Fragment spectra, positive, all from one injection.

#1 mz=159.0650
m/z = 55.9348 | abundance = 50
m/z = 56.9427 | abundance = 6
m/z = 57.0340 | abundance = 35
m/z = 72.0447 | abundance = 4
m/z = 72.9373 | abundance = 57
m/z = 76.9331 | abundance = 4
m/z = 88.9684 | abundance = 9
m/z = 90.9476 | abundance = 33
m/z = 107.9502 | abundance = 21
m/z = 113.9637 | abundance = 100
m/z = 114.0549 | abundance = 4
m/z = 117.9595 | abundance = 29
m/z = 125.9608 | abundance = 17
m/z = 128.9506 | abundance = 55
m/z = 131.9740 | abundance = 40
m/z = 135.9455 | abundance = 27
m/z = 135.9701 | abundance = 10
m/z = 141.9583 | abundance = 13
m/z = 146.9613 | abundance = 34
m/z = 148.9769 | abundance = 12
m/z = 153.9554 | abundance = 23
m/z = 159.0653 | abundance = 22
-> Ion formula probably C7H11O4+. The call may need more than this one scan. Some main peaks are unassigned, so the spectrum may be mixed. Observed at 2.0 min.

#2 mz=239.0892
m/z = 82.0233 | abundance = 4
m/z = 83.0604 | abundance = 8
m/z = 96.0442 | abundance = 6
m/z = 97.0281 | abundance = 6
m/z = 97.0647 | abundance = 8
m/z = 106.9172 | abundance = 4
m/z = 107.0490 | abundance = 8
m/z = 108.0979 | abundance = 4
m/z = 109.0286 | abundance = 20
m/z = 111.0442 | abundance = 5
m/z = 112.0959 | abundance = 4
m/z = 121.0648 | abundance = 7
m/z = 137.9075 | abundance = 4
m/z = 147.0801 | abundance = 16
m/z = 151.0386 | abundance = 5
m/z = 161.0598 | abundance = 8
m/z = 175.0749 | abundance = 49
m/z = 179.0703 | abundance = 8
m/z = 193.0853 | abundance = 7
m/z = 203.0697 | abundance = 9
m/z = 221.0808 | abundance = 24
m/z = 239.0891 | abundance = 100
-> Neutral losses: CH2O2 to 193.0853. Low-mass fragments fit 111.0442 C6H7O2+, 97.0647 C6H9O+, 97.0281 C5H5O2+, 96.0442 C5H6NO+, 83.0604 C4H7N2+. Observed at 2.4 min.

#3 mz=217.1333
m/z = 57.0339 | abundance = 4 | id = C3H5O+
m/z = 69.0702 | abundance = 36 | id = C5H9+
m/z = 74.8883 | abundance = 3
m/z = 79.0544 | abundance = 11 | id = C6H7+
m/z = 80.0497 | abundance = 14 | id = C5H6N+
m/z = 97.0649 | abundance = 16 | id = C6H9O+
m/z = 107.0103 | abundance = 2
m/z = 115.0754 | abundance = 4
m/z = 122.0964 | abundance = 100 | id = C8H12N+
m/z = 125.0595 | abundance = 14
m/z = 129.0532 | abundance = 3
m/z = 143.0702 | abundance = 66
m/z = 144.0805 | abundance = 13 | id = C10H10N+
m/z = 154.1222 | abundance = 4
m/z = 161.0808 | abundance = 12
m/z = 198.1484 | abundance = 3
m/z = 217.1350 | abundance = 20 | id = C13H17N2O+ (precursor)
-> Ion formula probably C13H17N2O+. (p = 0.70). Observed at 2.1 min.

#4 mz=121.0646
m/z = 53.0391 | abundance = 2 | id = C4H5+
m/z = 58.0103 | abundance = 1
m/z = 62.9294 | abundance = 3
m/z = 65.0390 | abundance = 1 | id = C5H5+
m/z = 67.0547 | abundance = 1 | id = C5H7+
m/z = 79.0544 | abundance = 5 | id = C6H7+
m/z = 84.9597 | abundance = 17
m/z = 91.0542 | abundance = 10 | id = C7H7+
m/z = 92.0574 | abundance = 1
m/z = 93.0699 | abundance = 13 | id = C7H9+
m/z = 95.0490 | abundance = 3 | id = C6H7O+
m/z = 97.0076 | abundance = 3
m/z = 102.9701 | abundance = 3
m/z = 103.0541 | abundance = 6 | id = C8H7+
m/z = 105.0699 | abundance = 3
m/z = 116.9662 | abundance = 1
m/z = 119.0339 | abundance = 1
m/z = 121.0647 | abundance = 100 | id = C8H9O+ (precursor)
-> Composition C8H9O+; not identified further. (p = 1.00). Observed at 2.0 min.

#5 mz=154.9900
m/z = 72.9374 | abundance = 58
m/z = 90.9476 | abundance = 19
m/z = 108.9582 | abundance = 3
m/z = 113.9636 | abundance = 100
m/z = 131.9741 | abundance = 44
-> Likely inorganic or metal-containing ion. (p = 0.80). Observed at 2.1 min.

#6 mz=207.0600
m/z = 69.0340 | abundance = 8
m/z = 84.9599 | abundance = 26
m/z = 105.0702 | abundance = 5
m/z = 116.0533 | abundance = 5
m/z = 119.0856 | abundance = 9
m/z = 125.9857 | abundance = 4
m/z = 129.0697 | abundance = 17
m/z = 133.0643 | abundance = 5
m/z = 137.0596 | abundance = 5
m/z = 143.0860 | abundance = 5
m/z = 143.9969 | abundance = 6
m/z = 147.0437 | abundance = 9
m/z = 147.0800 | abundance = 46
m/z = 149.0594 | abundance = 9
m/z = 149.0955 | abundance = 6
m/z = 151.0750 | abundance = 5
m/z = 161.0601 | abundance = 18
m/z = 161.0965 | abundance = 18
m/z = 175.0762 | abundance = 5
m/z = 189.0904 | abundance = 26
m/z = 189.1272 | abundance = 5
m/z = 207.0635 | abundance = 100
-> Low-mass fragments fit 147.0800 C10H11O+, 133.0643 C9H9O+, 129.0697 C10H9+, 119.0856 C9H11+, 105.0702 C8H9+, 69.0340 C4H5O+. Observed at 2.1 min.

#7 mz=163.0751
m/z = 79.0542 | abundance = 12 | id = C6H7+
m/z = 80.9451 | abundance = 19
m/z = 84.9597 | abundance = 20
m/z = 85.0283 | abundance = 6 | id = C4H5O2+
m/z = 91.0542 | abundance = 15 | id = C7H7+
m/z = 93.0698 | abundance = 11 | id = C7H9+
m/z = 103.0541 | abundance = 15 | id = C8H7+
m/z = 105.0700 | abundance = 6 | id = C8H9+
m/z = 107.0491 | abundance = 70 | id = C7H7O+
m/z = 107.0856 | abundance = 7 | id = C8H11+
m/z = 115.0536 | abundance = 3 | id = C9H7+
m/z = 116.9661 | abundance = 26
m/z = 117.0698 | abundance = 29 | id = C9H9+
m/z = 121.0652 | abundance = 11 | id = C8H9O+
m/z = 123.0801 | abundance = 4
m/z = 131.0491 | abundance = 26 | id = C9H7O+
m/z = 135.0439 | abundance = 17 | id = C8H7O2+
m/z = 135.0801 | abundance = 41 | id = C9H11O+
m/z = 136.0754 | abundance = 23
m/z = 139.9820 | abundance = 75
m/z = 145.0648 | abundance = 15 | id = C10H9O+
m/z = 163.0752 | abundance = 100 | id = C10H11O2+ (precursor)
-> Composition C10H11O2+; not identified further. (p = 0.93). Observed at 2.2 min.

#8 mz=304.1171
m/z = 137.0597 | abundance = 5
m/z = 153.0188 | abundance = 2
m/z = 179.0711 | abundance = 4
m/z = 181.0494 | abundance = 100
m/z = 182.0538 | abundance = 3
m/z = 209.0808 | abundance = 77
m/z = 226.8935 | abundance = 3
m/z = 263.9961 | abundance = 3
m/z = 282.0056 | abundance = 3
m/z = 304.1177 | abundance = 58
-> Tentative formulas, best first: C16H18NO5+ (65% of fragment height). The first would be C16H17NO5 as [M+H]+. If C16H18NO5+: fragment formulas: 209.0808 C11H13O4+, 181.0494 C9H9O4+, 137.0597 C8H9O2+. Observed at 1.9 min.

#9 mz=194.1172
m/z = 58.0656 | abundance = 13 | id = C3H8N+
m/z = 79.0546 | abundance = 1
m/z = 83.0495 | abundance = 1
m/z = 91.0542 | abundance = 3 | id = C7H7+
m/z = 93.0697 | abundance = 1
m/z = 105.0696 | abundance = 3 | id = C8H9+
m/z = 107.0491 | abundance = 9 | id = C7H7O+
m/z = 133.0643 | abundance = 1
m/z = 135.0440 | abundance = 52 | id = C8H7O2+
m/z = 135.0802 | abundance = 4 | id = C9H11O+
m/z = 136.0471 | abundance = 1
m/z = 148.0747 | abundance = 1
m/z = 151.0757 | abundance = 1
m/z = 153.0552 | abundance = 1
m/z = 161.0599 | abundance = 3
m/z = 163.0391 | abundance = 1
m/z = 163.0748 | abundance = 3 | id = C10H11O2+
m/z = 167.0702 | abundance = 7
m/z = 194.1174 | abundance = 100 | id = C11H16NO2+ (precursor)
-> [M]+ of C11H16NO2; a weak lead is (4-carboxyphenyl)methyl-trimethylazanium, C[N+](C)(C)Cc1ccc(C(=O)O)cc1 or something close to it. (p = 0.51). Observed at 2.1 min.
Candidates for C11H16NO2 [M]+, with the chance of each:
- (4-carboxyphenyl)methyl-trimethylazanium, C[N+](C)(C)Cc1ccc(C(=O)O)cc1, p=0.46
- (3-carboxyphenyl)methyl-trimethylazanium, C[N+](C)(C)Cc1cccc(C(=O)O)c1, p=0.06
- other, p=0.48

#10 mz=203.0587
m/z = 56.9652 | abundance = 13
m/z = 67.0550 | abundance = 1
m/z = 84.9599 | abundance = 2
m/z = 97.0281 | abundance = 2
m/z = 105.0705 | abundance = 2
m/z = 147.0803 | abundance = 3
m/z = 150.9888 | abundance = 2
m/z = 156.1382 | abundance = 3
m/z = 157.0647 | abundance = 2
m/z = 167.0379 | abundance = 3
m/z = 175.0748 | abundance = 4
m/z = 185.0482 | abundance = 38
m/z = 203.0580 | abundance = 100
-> Reads as calcium adduct ion (CaC7H15O4+). (p = 0.72). Observed at 2.0 min.

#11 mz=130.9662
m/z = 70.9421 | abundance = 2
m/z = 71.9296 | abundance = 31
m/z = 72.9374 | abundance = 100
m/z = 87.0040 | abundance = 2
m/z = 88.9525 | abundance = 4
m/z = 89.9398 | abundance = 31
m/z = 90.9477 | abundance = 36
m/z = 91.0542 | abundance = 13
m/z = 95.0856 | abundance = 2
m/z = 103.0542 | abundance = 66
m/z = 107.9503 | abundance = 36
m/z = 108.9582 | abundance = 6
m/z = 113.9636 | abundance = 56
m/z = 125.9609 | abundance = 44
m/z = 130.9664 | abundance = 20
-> Likely inorganic or metal-containing ion. (p = 0.80). Observed at 2.1 min.

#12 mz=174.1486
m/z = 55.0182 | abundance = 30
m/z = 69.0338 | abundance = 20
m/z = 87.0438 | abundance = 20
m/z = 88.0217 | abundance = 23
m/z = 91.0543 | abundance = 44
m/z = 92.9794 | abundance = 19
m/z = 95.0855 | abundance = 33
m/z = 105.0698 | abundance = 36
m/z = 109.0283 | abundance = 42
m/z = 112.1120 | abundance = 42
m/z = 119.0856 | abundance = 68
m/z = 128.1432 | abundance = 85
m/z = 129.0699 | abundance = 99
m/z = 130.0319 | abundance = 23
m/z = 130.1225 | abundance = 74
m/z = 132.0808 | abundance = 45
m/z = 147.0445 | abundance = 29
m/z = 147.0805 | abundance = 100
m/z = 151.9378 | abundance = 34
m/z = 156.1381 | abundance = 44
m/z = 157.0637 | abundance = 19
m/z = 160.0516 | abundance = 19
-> Ion C9H20NO2+, likely [M+H]+ of C9H19NO2; structure open. Observed at 2.2 min.

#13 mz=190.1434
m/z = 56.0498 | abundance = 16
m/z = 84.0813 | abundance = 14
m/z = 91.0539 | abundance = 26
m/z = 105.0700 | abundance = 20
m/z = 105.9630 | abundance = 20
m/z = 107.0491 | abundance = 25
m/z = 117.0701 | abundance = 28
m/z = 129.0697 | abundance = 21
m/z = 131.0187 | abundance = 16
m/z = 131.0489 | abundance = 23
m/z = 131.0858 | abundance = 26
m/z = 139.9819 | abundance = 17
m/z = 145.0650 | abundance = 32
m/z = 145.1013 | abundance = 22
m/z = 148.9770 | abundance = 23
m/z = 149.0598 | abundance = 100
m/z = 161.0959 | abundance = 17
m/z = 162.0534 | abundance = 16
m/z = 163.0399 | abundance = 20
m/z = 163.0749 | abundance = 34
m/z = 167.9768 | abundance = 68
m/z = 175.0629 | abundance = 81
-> Ion formula probably C9H20NO3+. Observed at 2.2 min.

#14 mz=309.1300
m/z = 57.0338 | abundance = 5 | id = C3H5O+
m/z = 71.0495 | abundance = 8 | id = C4H7O+
m/z = 85.0284 | abundance = 53 | id = C4H5O2+
m/z = 85.0664 | abundance = 4
m/z = 86.0604 | abundance = 7
m/z = 96.0443 | abundance = 5
m/z = 112.8572 | abundance = 4
m/z = 119.0494 | abundance = 5 | id = C8H7O+
m/z = 129.0546 | abundance = 5 | id = C6H9O3+
m/z = 147.0440 | abundance = 55 | id = C9H7O2+
m/z = 233.2020 | abundance = 5
m/z = 309.1332 | abundance = 100 | id = C16H21O6+ (precursor)
-> Ion formula probably C16H21O6+. (p = 0.64). Observed at 2.4 min.

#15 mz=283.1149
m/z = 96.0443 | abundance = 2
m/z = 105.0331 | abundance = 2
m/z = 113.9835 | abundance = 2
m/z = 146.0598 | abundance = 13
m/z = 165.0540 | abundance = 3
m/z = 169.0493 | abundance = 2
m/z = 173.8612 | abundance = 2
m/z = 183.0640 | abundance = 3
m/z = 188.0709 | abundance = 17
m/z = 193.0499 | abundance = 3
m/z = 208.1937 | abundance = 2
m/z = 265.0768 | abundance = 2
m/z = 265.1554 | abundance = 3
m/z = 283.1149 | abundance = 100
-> Composition C12H20NaO6+; not identified further. Another ion of the same compound would help confirm this. Observed at 2.3 min.

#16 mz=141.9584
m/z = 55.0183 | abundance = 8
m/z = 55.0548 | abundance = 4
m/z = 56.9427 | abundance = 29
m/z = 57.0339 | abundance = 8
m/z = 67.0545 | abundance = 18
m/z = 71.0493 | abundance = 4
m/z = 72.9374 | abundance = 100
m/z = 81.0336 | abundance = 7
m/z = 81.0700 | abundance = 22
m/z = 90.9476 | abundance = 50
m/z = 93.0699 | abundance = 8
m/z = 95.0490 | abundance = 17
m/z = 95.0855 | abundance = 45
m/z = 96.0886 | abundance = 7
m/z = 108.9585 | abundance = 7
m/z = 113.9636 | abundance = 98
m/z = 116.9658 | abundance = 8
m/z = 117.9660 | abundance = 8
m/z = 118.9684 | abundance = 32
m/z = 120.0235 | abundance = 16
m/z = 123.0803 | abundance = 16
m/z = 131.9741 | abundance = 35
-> Reads as iron adduct ion (FeC3H4NO2+). (p = 0.96). Observed at 2.0 min.

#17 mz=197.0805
m/z = 73.0286 | abundance = 27 | id = C3H5O2+
m/z = 91.0543 | abundance = 4
m/z = 109.0646 | abundance = 3
m/z = 113.9638 | abundance = 6
m/z = 125.0596 | abundance = 26 | id = C7H9O2+
m/z = 131.9743 | abundance = 3
m/z = 133.1010 | abundance = 2
m/z = 137.0595 | abundance = 8 | id = C8H9O2+
m/z = 151.0389 | abundance = 100 | id = C8H7O3+
m/z = 151.0750 | abundance = 5 | id = C9H11O2+
m/z = 151.1115 | abundance = 3
m/z = 152.0426 | abundance = 4
m/z = 165.0545 | abundance = 4
m/z = 179.0702 | abundance = 31 | id = C10H11O3+
m/z = 180.0731 | abundance = 3
m/z = 197.0806 | abundance = 16 | id = C10H13O4+ (precursor)
-> Tentatively beta-Hydroxypropiovanillone, COc1cc(C(=O)CCO)ccc1O (C10H12O4, [M+H]+). Class: Organooxygen compounds. (p = 0.56). Observed at 2.2 min.
Candidates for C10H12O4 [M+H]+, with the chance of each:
- beta-Hydroxypropiovanillone, COc1cc(C(=O)CCO)ccc1O, p=0.56
- 3-hydroxy-1-(3-hydroxy-4-methoxyphenyl)propan-1-one, COc1ccc(C(=O)CCO)cc1O, p=0.03
- other, p=0.41

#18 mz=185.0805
m/z = 55.0182 | abundance = 9 | id = C3H3O+
m/z = 56.9653 | abundance = 7
m/z = 81.0699 | abundance = 7 | id = C6H9+
m/z = 84.9598 | abundance = 100
m/z = 93.0698 | abundance = 24 | id = C7H9+
m/z = 95.0857 | abundance = 7 | id = C7H11+
m/z = 102.9702 | abundance = 8
m/z = 105.0699 | abundance = 9 | id = C8H9+
m/z = 107.0493 | abundance = 22 | id = C7H7O+
m/z = 111.0441 | abundance = 10 | id = C6H7O2+
m/z = 121.0647 | abundance = 53 | id = C8H9O+
m/z = 139.0390 | abundance = 26 | id = C7H7O3+
m/z = 139.0750 | abundance = 9 | id = C8H11O2+
m/z = 143.9968 | abundance = 22
m/z = 149.0598 | abundance = 22 | id = C9H9O2+
m/z = 154.0624 | abundance = 75 | id = C8H10O3+•
m/z = 155.0657 | abundance = 24
m/z = 156.0660 | abundance = 6
m/z = 157.0498 | abundance = 7 | id = C7H9O4+
m/z = 162.0074 | abundance = 7
m/z = 167.0705 | abundance = 9 | id = C9H11O3+
m/z = 185.0806 | abundance = 20 | id = C9H13O4+ (precursor)
-> Composition C9H13O4+; not identified further. (p = 0.99). Observed at 2.1 min.

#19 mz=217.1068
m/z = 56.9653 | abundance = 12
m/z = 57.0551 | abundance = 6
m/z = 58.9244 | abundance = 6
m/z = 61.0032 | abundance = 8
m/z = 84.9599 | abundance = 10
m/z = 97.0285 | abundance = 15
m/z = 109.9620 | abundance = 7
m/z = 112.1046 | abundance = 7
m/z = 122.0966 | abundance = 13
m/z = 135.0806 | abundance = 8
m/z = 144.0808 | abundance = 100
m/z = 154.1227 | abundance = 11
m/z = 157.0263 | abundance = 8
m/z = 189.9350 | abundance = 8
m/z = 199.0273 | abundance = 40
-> Low-mass fragments fit 154.1227 C9H16NO+, 144.0808 C10H10N+, 122.0966 C8H12N+, 97.0285 C5H5O2+. Observed at 2.0 min.

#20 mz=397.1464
m/z = 124.9874 | abundance = 1
m/z = 185.0418 | abundance = 4 | id = C6H10NaO5+
m/z = 234.0860 | abundance = 14 | id = C11H15NaO4+•
m/z = 235.0939 | abundance = 17 | id = C11H16NaO4+
m/z = 397.1464 | abundance = 100 | id = C17H26NaO9+ (precursor)
-> [M+Na]+ of C17H26O9; a weak lead is Dihydrosyringin, COc1cc(CCCO)cc(OC)c1OC1OC(CO)C(O)C(O)C1O or something close to it. Class: Organooxygen compounds. (p = 0.54). Observed at 2.2 min.
Candidates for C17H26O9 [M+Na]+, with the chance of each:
- Dihydrosyringin, COc1cc(CCCO)cc(OC)c1OC1OC(CO)C(O)C(O)C1O, p=0.54
- other, p=0.46

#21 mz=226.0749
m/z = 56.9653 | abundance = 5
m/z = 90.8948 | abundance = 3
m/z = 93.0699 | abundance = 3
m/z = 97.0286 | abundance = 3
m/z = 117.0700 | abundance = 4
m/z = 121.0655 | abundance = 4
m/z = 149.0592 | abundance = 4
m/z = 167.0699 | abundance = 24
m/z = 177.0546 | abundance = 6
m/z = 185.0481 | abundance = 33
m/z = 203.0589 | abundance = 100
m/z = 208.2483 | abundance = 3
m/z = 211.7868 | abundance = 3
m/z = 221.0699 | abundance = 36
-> Likely metal adduct ion. (p = 0.74). Observed at 2.0 min.

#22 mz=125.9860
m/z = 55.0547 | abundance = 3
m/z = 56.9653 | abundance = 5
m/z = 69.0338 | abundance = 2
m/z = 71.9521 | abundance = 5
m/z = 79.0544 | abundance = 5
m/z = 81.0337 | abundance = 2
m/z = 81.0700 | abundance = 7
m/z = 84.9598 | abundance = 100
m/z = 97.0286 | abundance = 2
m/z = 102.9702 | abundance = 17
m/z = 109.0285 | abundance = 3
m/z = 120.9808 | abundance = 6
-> Reads as calcium adduct ion (CaC3H4NO2+). (p = 0.65). Observed at 2.3 min.

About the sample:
Mass spectrometer: Q Exactive
Preparation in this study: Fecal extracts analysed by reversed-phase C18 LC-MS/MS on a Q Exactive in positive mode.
Run type: medium control
Project: ONR Primary - Rat - fecal
Keywords: ONR, Stool, metabolomics, sleep, GNPS
Repository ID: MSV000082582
